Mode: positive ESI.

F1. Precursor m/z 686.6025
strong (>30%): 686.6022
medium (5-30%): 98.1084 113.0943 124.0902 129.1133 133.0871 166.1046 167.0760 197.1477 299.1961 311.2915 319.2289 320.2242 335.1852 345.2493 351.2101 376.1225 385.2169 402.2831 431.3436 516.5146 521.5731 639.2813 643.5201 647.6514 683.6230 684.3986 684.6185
Ion formula probably C42H81NNaO4+. This ion alone may not settle the call. Eluted at 679 s.

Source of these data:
Organism listed for the study: Pseudomonas aeruginosa group
Acquired on: maXis
Sample metadata: setting: pH 6.5; material: sputum culture in artificial CF medium; health: cystic fibrosis
Data set: WinCF pH Experiments
Accession: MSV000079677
